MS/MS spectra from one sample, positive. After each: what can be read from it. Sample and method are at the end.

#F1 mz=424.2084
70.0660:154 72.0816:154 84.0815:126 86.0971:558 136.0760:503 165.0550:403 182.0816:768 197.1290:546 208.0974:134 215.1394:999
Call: Tentatively Glu-Leu-Tyr, CC(C)CC(NC(=O)C(N)CCC(=O)O)C(=O)NC(Cc1ccc(O)cc1)C(=O)O or a related isomer (C20H29N3O7, [M+H]+). Class: Polypeptides. (p = 0.52). Retention 9.7 min.
Peak formulas, by exact mass: 70.0660 = C4H8N+; 72.0816 = C4H10N+; 84.0815 = C5H10N+; 86.0971 = C5H12N+; 136.0760 = C8H10NO+; 165.0550 = C9H9O3+; 182.0816 = C9H12NO3+; 197.1290 = C10H17N2O2+; 208.0974 = C11H14NO3+; 215.1394 = C10H19N2O3+

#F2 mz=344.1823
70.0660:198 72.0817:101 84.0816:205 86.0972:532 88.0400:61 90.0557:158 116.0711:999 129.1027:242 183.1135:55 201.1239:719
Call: Tentatively Asp-Ile-Pro, CCC(C)C(NC(=O)C(N)CC(=O)O)C(=O)N1CCCC1C(=O)O or a related isomer (C15H25N3O6, [M+H]+). Class: Carboxylic acids and derivatives. (p = 0.55). Retention 9.7 min.
Peak formulas, by exact mass: 70.0660 = C4H8N+; 72.0817 = C4H10N+; 84.0816 = C5H10N+; 86.0972 = C5H12N+; 88.0400 = C3H6NO2+; 90.0557 = C3H8NO2+; 116.0711 = C5H10NO2+; 129.1027 = C6H13N2O+; 183.1135 = C9H15N2O2+ (C6H11NO4 lost); 201.1239 = C9H17N2O3+ (C6H9NO3 lost)
Candidates for C15H25N3O6 [M+H]+, with the chance of each: Asp-Ile-Pro, CCC(C)C(NC(=O)C(N)CC(=O)O)C(=O)N1CCCC1C(=O)O: 0.55; Asp-Leu-Pro, CC(C)CC(NC(=O)C(N)CC(=O)O)C(=O)N1CCCC1C(=O)O: 0.05; other: 0.40

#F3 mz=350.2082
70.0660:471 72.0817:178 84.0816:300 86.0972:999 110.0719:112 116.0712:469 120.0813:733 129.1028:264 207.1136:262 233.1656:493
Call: Ion C18H28N3O4+, likely [M+H]+ of C18H27N3O4; structure open. (p = 0.97). Retention 9.7 min.
Peak formulas, by exact mass: 70.0660 = C4H8N+; 72.0817 = C4H10N+; 84.0816 = C5H10N+; 86.0972 = C5H12N+; 110.0719 = C5H8N3+; 116.0712 = C5H10NO2+; 120.0813 = C8H10N+; 129.1028 = C6H13N2O+; 207.1136 = C11H15N2O2+ (C7H13NO2 lost); 233.1656 = C14H21N2O+ (C4H7NO3 lost)
Candidates for C18H27N3O4 [M+H]+, with the chance of each: Leu-Ala-Phe, CC(C)CC(N)C(=O)NC(C)C(=O)NC(Cc1ccccc1)C(=O)O: 0.10; Ile-Ala-Phe, CCC(C)C(N)C(=O)NC(C)C(=O)NC(Cc1ccccc1)C(=O)O: 0.03; other: 0.87

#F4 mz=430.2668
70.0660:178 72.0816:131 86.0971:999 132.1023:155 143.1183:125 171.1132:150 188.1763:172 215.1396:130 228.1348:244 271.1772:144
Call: Best ion formula, uncertain: C19H36N5O6+. (p = 0.56). Retention 9.7 min.
Peak formulas, by exact mass: 70.0660 = C4H8N+; 72.0816 = C4H10N+; 86.0971 = C5H12N+; 132.1023 = C6H14NO2+; 143.1183 = C7H15N2O+; 171.1132 = C8H15N2O2+; 188.1763 = C9H22N3O+; 215.1396 = C10H19N2O3+; 228.1348 = C10H18N3O3+; 271.1772 = C12H23N4O3+ (C7H13NO3 lost)

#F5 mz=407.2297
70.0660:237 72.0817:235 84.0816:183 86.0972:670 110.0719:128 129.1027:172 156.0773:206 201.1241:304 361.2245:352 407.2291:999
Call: Best ion formula, uncertain: C20H31N4O5+. (p = 0.63). Retention 9.7 min.
Peak formulas, by exact mass: 70.0660 = C4H8N+; 72.0817 = C4H10N+; 84.0816 = C5H10N+; 86.0972 = C5H12N+; 110.0719 = C5H8N3+; 129.1027 = C6H13N2O+; 156.0773 = C6H10N3O2+; 201.1241 = C9H17N2O3+; 361.2245 = C19H29N4O3+ (CH2O2 lost); 407.2291 = C20H31N4O5+ (precursor)

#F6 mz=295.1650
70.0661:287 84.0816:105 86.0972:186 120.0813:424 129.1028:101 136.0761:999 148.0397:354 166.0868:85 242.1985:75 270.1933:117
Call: [M+H]+ of C15H22N2O4; probably H-Tyr-Ile-OH, CCC(C)C(NC(=O)C(N)Cc1ccc(O)cc1)C(=O)O or a near isomer. Class: Carboxylic acids and derivatives. (p = 0.88). Retention 9.9 min.
Peak formulas, by exact mass: 70.0661 = C4H8N+; 84.0816 = C5H10N+; 86.0972 = C5H12N+; 120.0813 = C8H10N+ (C7H13NO4 lost); 129.1028 = C6H13N2O+ (C9H10O3 lost); 136.0761 = C8H10NO+ (C7H13NO3 lost); 148.0397 = C8H6NO2+ (C7H17NO2 lost); 166.0868 = C9H12NO2+ (C6H11NO2 lost)
Candidates for C15H22N2O4 [M+H]+, with the chance of each: H-Tyr-Ile-OH, CCC(C)C(NC(=O)C(N)Cc1ccc(O)cc1)C(=O)O: 0.08; H-Tyr-Leu-OH, CC(C)CC(NC(=O)C(N)Cc1ccc(O)cc1)C(=O)O: 0.08; other: 0.84

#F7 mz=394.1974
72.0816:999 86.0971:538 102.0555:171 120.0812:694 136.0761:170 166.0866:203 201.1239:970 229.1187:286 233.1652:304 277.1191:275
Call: Tentatively Val-Glu-Phe, CC(C)C(N)C(=O)NC(CCC(=O)O)C(=O)NC(Cc1ccccc1)C(=O)O or a related isomer (C19H27N3O6, [M+H]+). Class: Carboxylic acids and derivatives. (p = 0.69). Retention 10.0 min.
Peak formulas, by exact mass: 72.0816 = C4H10N+; 86.0971 = C5H12N+; 102.0555 = C4H8NO2+; 120.0812 = C8H10N+; 136.0761 = C8H10NO+; 166.0866 = C9H12NO2+; 201.1239 = C9H17N2O3+ (C10H11NO3 lost); 229.1187 = C10H17N2O4+ (C9H11NO2 lost); 233.1652 = C14H21N2O+ (C5H7NO5 lost); 277.1191 = C14H17N2O4+ (C5H11NO2 lost)
Candidates for C19H27N3O6 [M+H]+, with the chance of each: Val-Glu-Phe, CC(C)C(N)C(=O)NC(CCC(=O)O)C(=O)NC(Cc1ccccc1)C(=O)O: 0.69; other: 0.31

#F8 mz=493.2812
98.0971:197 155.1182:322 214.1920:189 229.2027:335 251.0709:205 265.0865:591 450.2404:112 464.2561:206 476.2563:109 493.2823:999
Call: Tentatively O=C1C2c3cc(ccc3OC2c2ccc(O)cc2)C2CC(O)=NCCCN1CCCCNCCCN2 or a related isomer (C28H36N4O4, [M+H]+). Class: 2-arylbenzofuran flavonoids. (p = 0.52). Retention 10.1 min.
Peak formulas, by exact mass: 98.0971 = C6H12N+; 155.1182 = C8H15N2O+; 214.1920 = C11H24N3O+; 229.2027 = C11H25N4O+; 251.0709 = C16H11O3+; 265.0865 = C17H13O3+; 450.2404 = C26H32N3O4+ (C2H5N lost); 464.2561 = C27H34N3O4+ (CH3N lost); 476.2563 = C28H34N3O4+ (NH3 lost); 493.2823 = C28H37N4O4+ (precursor)
Candidates for C28H36N4O4 [M+H]+, with the chance of each: O=C1C2c3cc(ccc3OC2c2ccc(O)cc2)C2CC(O)=NCCCN1CCCCNCCCN2: 0.35; O=C1CC2NCCCNCCCCN(CCCN1)C(=O)C=Cc1ccc(O)c(c1)Oc1ccc2cc1: 0.12; O=C1CC2NCCCNCCCCN(CCCN1)C(=O)C1c3c(cccc32)OC1c1ccc(O)cc1: 0.11; O=C1CC2NCCCCNCCCN(CCCN1)C(=O)C1c3cc2ccc3OC1c1ccc(O)cc1: 0.06; other: 0.36

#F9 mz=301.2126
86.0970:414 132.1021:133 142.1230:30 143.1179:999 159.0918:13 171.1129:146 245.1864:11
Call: Best ion formula, uncertain: C15H29N2O4+. A better scan would help confirm this. (p = 0.79). Retention 10.2 min.
Peak formulas, by exact mass: 86.0970 = C5H12N+; 132.1021 = C6H14NO2+ (C9H15NO2 lost); 143.1179 = C7H15N2O+ (C8H14O3 lost); 171.1129 = C8H15N2O2+ (C7H14O2 lost)

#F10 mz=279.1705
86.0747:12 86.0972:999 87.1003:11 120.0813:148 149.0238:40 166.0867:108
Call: Tentatively H-Leu-Phe-OH, CC(C)CC(N)C(=O)NC(Cc1ccccc1)C(=O)O or a related isomer (C15H22N2O3, [M+H]+). Class: Carboxylic acids and derivatives. (p = 0.53). Retention 10.2 min.
Peak formulas, by exact mass: 86.0972 = C5H12N+ (C10H11NO3 lost); 120.0813 = C8H10N+ (C7H13NO3 lost); 149.0238 = C8H5O3+ (C7H18N2 lost); 166.0867 = C9H12NO2+ (C6H11NO lost)
Candidates for C15H22N2O3 [M+H]+, with the chance of each: H-Leu-Phe-OH, CC(C)CC(N)C(=O)NC(Cc1ccccc1)C(=O)O: 0.53; H-Ile-Phe, CCC(C)C(N)C(=O)NC(Cc1ccccc1)C(=O)O: 0.06; other: 0.41

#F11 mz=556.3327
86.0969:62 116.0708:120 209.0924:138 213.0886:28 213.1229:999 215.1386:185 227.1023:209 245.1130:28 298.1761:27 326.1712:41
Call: Fragments with one fitting formula: 116.0708 C5H10NO2+, 86.0969 C5H12N+. Retention 10.2 min.

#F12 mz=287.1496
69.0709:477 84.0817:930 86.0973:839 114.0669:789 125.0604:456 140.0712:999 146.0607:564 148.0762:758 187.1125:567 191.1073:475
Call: Fragments with one fitting formula: 125.0604 C7H9O2+, 114.0669 C4H8N3O+, 86.0973 C5H12N+, 84.0817 C5H10N+, 69.0709 C5H9+. Commonly read as 86.0973 (leucine or isoleucine immonium), 84.0817 (lysine or pipecolate immonium), though other structures fit. Retention 10.3 min.

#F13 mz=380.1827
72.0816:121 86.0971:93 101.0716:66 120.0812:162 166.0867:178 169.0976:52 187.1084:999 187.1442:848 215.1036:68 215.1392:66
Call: [M+H]+ of C18H25N3O6; probably Asp-Val-Phe, CC(C)C(NC(=O)C(N)CC(=O)O)C(=O)NC(Cc1ccccc1)C(=O)O or a near isomer. Class: Polypeptides. (p = 0.72). Retention 10.3 min.
Peak formulas, by exact mass: 72.0816 = C4H10N+; 86.0971 = C5H12N+; 101.0716 = C4H9N2O+; 120.0812 = C8H10N+; 166.0867 = C9H12NO2+; 169.0976 = C8H13N2O2+; 187.1084 = C8H15N2O3+ (C10H11NO3 lost); 187.1442 = C9H19N2O2+ (C9H7NO4 lost); 215.1036 = C9H15N2O4+ (C9H11NO2 lost); 215.1392 = C10H19N2O3+ (C8H7NO3 lost)
Candidates for C18H25N3O6 [M+H]+, with the chance of each: Asp-Val-Phe, CC(C)C(NC(=O)C(N)CC(=O)O)C(=O)NC(Cc1ccccc1)C(=O)O: 0.72; other: 0.28

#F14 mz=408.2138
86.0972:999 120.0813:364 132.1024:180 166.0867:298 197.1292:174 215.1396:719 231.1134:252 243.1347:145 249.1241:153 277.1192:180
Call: Tentatively Ile-Glu-Phe, CCC(C)C(N)C(=O)NC(CCC(=O)O)C(=O)NC(Cc1ccccc1)C(=O)O or a related isomer (C20H29N3O6, [M+H]+). (p = 0.52). Retention 10.4 min.
Peak formulas, by exact mass: 86.0972 = C5H12N+; 120.0813 = C8H10N+; 132.1024 = C6H14NO2+; 166.0867 = C9H12NO2+; 197.1292 = C10H17N2O2+; 215.1396 = C10H19N2O3+ (C10H11NO3 lost); 231.1134 = C13H15N2O2+ (C7H15NO4 lost); 243.1347 = C11H19N2O4+ (C9H11NO2 lost); 249.1241 = C13H17N2O3+ (C7H13NO3 lost); 277.1192 = C14H17N2O4+ (C6H13NO2 lost)
Candidates for C20H29N3O6 [M+H]+, with the chance of each: Ile-Glu-Phe, CCC(C)C(N)C(=O)NC(CCC(=O)O)C(=O)NC(Cc1ccccc1)C(=O)O: 0.18; Leu-Glu-Phe, CC(C)CC(N)C(=O)NC(CCC(=O)O)C(=O)NC(Cc1ccccc1)C(=O)O: 0.09; Glu-Ile-Phe, CCC(C)C(NC(=O)C(N)CCC(=O)O)C(=O)NC(Cc1ccccc1)C(=O)O: 0.04; other: 0.69

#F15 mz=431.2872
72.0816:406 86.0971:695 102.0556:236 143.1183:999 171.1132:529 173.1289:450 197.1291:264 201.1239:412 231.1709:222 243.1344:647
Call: Best ion formula, uncertain: C20H39N4O6+. (p = 0.77). Retention 10.4 min.
Peak formulas, by exact mass: 72.0816 = C4H10N+; 86.0971 = C5H12N+; 102.0556 = C4H8NO2+; 143.1183 = C7H15N2O+; 171.1132 = C8H15N2O2+; 173.1289 = C8H17N2O2+; 197.1291 = C10H17N2O2+; 201.1239 = C9H17N2O3+; 231.1709 = C11H23N2O3+; 243.1344 = C11H19N2O4+ (C9H20N2O2 lost)

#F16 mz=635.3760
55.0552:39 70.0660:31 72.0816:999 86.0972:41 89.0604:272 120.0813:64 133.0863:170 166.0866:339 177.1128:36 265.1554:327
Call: Fragments with one fitting formula: 120.0813 C8H10N+, 89.0604 C4H9O2+, 72.0816 C4H10N+. Commonly read as 89.0604 (polyethylene glycol unit), though other structures fit. Formula candidates: C30H55N2O12+ (score 0.17, explains 100%). Retention 10.4 min.

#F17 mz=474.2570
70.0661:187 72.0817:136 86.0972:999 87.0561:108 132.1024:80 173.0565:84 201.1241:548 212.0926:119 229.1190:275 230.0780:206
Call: Ion C20H36N5O8+, likely [M+H]+ of C20H35N5O8; structure open. A better scan would help confirm this. (p = 0.81). Retention 10.5 min.
Peak formulas, by exact mass: 70.0661 = C4H8N+; 72.0817 = C4H10N+; 86.0972 = C5H12N+; 87.0561 = C3H7N2O+; 132.1024 = C6H14NO2+; 173.0565 = C6H9N2O4+; 201.1241 = C9H17N2O3+; 212.0926 = C10H14NO4+; 229.1190 = C10H17N2O4+; 230.0780 = C8H12N3O5+

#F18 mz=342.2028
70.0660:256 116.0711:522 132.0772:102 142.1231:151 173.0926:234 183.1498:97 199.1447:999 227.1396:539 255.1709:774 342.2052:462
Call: Ion C16H28N3O5+, likely [M+H]+ of C16H27N3O5; structure open. A better scan would help confirm this. (p = 0.88). Retention 10.5 min.
Peak formulas, by exact mass: 70.0660 = C4H8N+; 116.0711 = C5H10NO2+; 132.0772 = C4H10N3O2+; 142.1231 = C8H16NO+; 173.0926 = C7H13N2O3+ (C9H15NO2 lost); 183.1498 = C10H19N2O+ (C6H9NO4 lost); 199.1447 = C10H19N2O2+ (C6H9NO3 lost); 227.1396 = C11H19N2O3+ (C5H9NO2 lost); 255.1709 = C13H23N2O3+ (C3H5NO2 lost); 342.2052 = C16H28N3O5+ (precursor)

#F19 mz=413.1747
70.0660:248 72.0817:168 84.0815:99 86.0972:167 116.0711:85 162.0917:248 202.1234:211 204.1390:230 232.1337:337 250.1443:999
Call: Formula candidates: C22H26ClN4O2+ (score 0.59, explains 93%); C19H29N2O6S+ (score 0.12, explains 87%). Top candidate: [M+H]+ of C22H25ClN4O2. Under C22H26ClN4O2+: peaks explained: 232.1337 C14H18NO2+, 204.1390 C13H18NO+, 202.1234 C13H16NO+, 162.0917 C10H12NO+, 116.0711 C5H10NO2+, 86.0972 C5H12N+, 84.0815 C5H10N+, 72.0817 C4H10N+, 70.0660 C4H8N+. Retention 10.5 min.

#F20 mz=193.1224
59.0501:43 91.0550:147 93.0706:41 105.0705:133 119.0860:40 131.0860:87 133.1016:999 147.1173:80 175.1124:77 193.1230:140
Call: Likely Jasmonic acid, CCC=CCC1C(=O)CCC1CC(=O)O (C12H18O3, [M+H-H2O]+). (p = 0.74). Retention 10.6 min.
Peak formulas, by exact mass: 59.0501 = C3H7O+ (C9H10O lost); 91.0550 = C7H7+ (C5H10O2 lost); 93.0706 = C7H9+ (C5H8O2 lost); 105.0705 = C8H9+ (C4H8O2 lost); 119.0860 = C9H11+ (C3H6O2 lost); 131.0860 = C10H11+ (C2H6O2 lost); 133.1016 = C10H13+ (C2H4O2 lost); 147.1173 = C11H15+ (CH2O2 lost); 175.1124 = C12H15O+ (H2O lost); 193.1230 = C12H17O2+ (precursor)
Candidates for C12H18O3 [M+H-H2O]+, with the chance of each: Jasmonic acid, CCC=CCC1C(=O)CCC1CC(=O)O: 0.74; other: 0.26

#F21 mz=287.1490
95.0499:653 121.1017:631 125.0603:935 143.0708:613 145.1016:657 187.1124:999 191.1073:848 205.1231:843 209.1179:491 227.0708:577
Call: Fragments with one fitting formula: 125.0603 C7H9O2+, 121.1017 C9H13+, 95.0499 C6H7O+. Retention 10.6 min.

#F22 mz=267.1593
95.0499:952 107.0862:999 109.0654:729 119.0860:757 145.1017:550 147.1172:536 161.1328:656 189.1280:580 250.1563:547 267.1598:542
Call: Fragments with one fitting formula: 161.1328 C12H17+, 147.1172 C11H15+, 145.1017 C11H13+, 119.0860 C9H11+, 109.0654 C7H9O+, 107.0862 C8H11+, 95.0499 C6H7O+. Retention 10.6 min.

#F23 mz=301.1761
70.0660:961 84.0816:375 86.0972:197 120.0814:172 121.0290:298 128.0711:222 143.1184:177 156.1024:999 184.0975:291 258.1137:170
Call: Ion C14H25N2O5+, likely [M+H]+ of C14H24N2O5; structure open. Class: Carboxylic acids and derivatives. (p = 0.76). Retention 10.7 min.
Peak formulas, by exact mass: 70.0660 = C4H8N+; 84.0816 = C5H10N+; 86.0972 = C5H12N+; 120.0814 = C8H10N+ (C6H15NO5 lost); 121.0290 = C7H5O2+ (C7H20N2O3 lost); 128.0711 = C6H10NO2+ (C8H15NO3 lost); 143.1184 = C7H15N2O+ (C7H10O4 lost); 156.1024 = C8H14NO2+ (C6H11NO3 lost); 184.0975 = C9H14NO3+ (C5H11NO2 lost)

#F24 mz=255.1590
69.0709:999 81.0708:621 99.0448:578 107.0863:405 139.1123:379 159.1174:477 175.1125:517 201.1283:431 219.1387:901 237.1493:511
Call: Precursor loses H2O to 237.1493, 2 H2O to 219.1387, 3 H2O to 201.1283. Fragments with one fitting formula: 107.0863 C8H11+, 99.0448 C5H7O2+, 81.0708 C6H9+, 69.0709 C5H9+. Retention 10.7 min.

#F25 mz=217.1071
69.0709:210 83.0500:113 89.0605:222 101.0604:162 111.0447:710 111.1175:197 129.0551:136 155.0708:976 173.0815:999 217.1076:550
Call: Ion C10H17O5+, likely [M+H]+ of C10H16O5; structure open. (p = 0.71). Retention 10.8 min.
Peak formulas, by exact mass: 69.0709 = C5H9+ (C5H8O5 lost); 83.0500 = C5H7O+ (C5H10O4 lost); 89.0605 = C4H9O2+ (C6H8O3 lost); 101.0604 = C5H9O2+ (C5H8O3 lost); 111.0447 = C6H7O2+ (C4H10O3 lost); 111.1175 = C8H15+ (C2H2O5 lost); 129.0551 = C6H9O3+ (C4H8O2 lost); 155.0708 = C8H11O3+ (C2H6O2 lost); 173.0815 = C8H13O4+ (C2H4O lost); 217.1076 = C10H17O5+ (precursor)
Candidates, with the chance of each: Lactone G (AA-DEG), O=C1CCCCC(=O)OCCOCCO1 as [M+H]+: 0.30; bis(2-hydroxyethyl) hexanedioate, O=C(CCCCC(=O)OCCO)OCCO as [M+H-H2O]+: 0.10; 6-[2-(2-hydroxyethoxy)ethoxy]-6-oxohexanoic acid, O=C(O)CCCCC(=O)OCCOCCO as [M+H-H2O]+: 0.09; other: 0.51

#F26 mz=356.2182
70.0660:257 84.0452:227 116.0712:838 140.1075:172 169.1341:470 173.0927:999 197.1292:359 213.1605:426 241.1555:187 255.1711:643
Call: Best ion formula, uncertain: C17H30N3O5+. (p = 0.54). Retention 10.8 min.
Peak formulas, by exact mass: 70.0660 = C4H8N+; 84.0452 = C4H6NO+; 116.0712 = C5H10NO2+; 140.1075 = C8H14NO+; 169.1341 = C9H17N2O+ (C8H13NO4 lost); 173.0927 = C7H13N2O3+ (C10H17NO2 lost); 197.1292 = C10H17N2O2+ (C7H13NO3 lost); 213.1605 = C11H21N2O2+ (C6H9NO3 lost); 241.1555 = C12H21N2O3+ (C5H9NO2 lost); 255.1711 = C13H23N2O3+ (C4H7NO2 lost)

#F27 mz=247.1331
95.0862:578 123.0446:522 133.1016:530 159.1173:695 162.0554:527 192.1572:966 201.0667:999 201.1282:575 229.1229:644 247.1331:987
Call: Precursor loses H2O to 229.1229, CH2O2 to 201.1282. Fragments with one fitting formula: 159.1173 C12H15+, 133.1016 C10H13+, 123.0446 C7H7O2+, 95.0862 C7H11+. Retention 10.9 min.

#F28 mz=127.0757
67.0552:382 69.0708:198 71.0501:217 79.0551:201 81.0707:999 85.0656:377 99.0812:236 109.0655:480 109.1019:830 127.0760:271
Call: Ion C7H11O2+, likely [M+H]+ of C7H10O2; structure open. (p = 0.88). Retention 10.9 min.
Peak formulas, by exact mass: 67.0552 = C5H7+ (C2H4O2 lost); 69.0708 = C5H9+ (C2H2O2 lost); 71.0501 = C4H7O+ (C3H4O lost); 79.0551 = C6H7+ (CH4O2 lost); 81.0707 = C6H9+ (CH2O2 lost); 85.0656 = C5H9O+ (C2H2O lost); 99.0812 = C6H11O+ (CO lost); 109.0655 = C7H9O+ (H2O lost); 127.0760 = C7H11O2+ (precursor)

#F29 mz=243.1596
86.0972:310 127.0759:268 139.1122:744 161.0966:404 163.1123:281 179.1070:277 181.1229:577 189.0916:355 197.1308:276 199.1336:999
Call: Fragments with one fitting formula: 127.0759 C7H11O2+, 86.0972 C5H12N+. Commonly read as 86.0972 (leucine or isoleucine immonium), though other structures fit. Retention 10.9 min.

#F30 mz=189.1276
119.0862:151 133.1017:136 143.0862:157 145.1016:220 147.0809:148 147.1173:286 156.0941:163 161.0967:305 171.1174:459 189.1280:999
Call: Precursor loses H2O to 171.1174, C2H4 to 161.0967, C2H2O to 147.1173, C2H6O to 143.0862. Fragments with one fitting formula: 171.1174 C13H15+, 147.1173 C11H15+, 145.1016 C11H13+, 143.0862 C11H11+, 133.1017 C10H13+, 119.0862 C9H11+. Retention 11.0 min.

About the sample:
Organism or sample type: Mus musculus
Acquired on: Q-Exactive
Study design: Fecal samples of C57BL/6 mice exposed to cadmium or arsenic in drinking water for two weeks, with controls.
This injection: material: feces; method: nanoLC Q-Exactive positive DDA; medium: drinking water; time: 2 weeks exposure; strain: C57BL/6
Dataset: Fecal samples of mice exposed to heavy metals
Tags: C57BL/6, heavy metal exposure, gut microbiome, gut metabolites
